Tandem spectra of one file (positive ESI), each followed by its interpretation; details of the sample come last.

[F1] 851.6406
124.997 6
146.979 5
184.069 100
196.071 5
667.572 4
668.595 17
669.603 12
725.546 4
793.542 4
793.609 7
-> Tentative composition C47H93KN2O6P+. This ion alone may not settle the call. RT = 7.3 min

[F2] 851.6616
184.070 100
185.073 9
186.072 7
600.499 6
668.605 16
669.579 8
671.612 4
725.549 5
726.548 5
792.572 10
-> Tentative composition C49H92N2O7P+. This scan alone may not settle the call. RT = 7.4 min

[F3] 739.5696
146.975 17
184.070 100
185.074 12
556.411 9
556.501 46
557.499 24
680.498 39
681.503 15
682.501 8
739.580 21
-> Tentative composition C40H81N2NaO6P+. RT = 7.4 min

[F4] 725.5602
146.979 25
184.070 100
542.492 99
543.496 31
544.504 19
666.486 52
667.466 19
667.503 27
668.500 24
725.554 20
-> Tentative composition C41H78N2O6P+. This scan alone may not settle the call. (p = 0.87). RT = 7.6 min.
Fragment ions: 725.554 precursor | 668.500 C38H71NO6P+ | 667.503 C39H72O6P+ | 666.486 C38H69NO6P+ | 542.492 C36H64NO2+

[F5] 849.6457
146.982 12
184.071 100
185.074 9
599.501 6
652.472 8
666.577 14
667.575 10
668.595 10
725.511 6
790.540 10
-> Tentative composition C49H90N2O7P+. RT = 7.9 min

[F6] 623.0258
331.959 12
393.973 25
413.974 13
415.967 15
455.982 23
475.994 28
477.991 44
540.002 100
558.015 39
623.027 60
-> Likely inorganic or metal-containing ion. (p = 0.80). RT = 7.9 min

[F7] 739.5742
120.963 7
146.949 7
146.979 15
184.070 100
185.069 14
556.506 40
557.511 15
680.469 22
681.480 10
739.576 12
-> Tentative composition C42H80N2O6P+. RT = 8.0 min

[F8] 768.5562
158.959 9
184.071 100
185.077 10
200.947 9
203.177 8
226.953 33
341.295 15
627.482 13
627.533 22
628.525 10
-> Tentative composition C43H79NO8P+. RT = 8.8 min

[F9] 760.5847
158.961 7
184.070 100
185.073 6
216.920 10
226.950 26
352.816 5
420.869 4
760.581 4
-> The ion is C42H83NO8P+. This scan alone may not settle the call. RT = 9.1 min

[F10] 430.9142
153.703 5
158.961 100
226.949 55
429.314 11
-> Likely inorganic or metal-containing ion. (p = 0.80). RT = 11.8 min

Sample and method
Acquired on: maXis
Run type: blank
Method: positive mode LC-MS/MS, maXis
Study: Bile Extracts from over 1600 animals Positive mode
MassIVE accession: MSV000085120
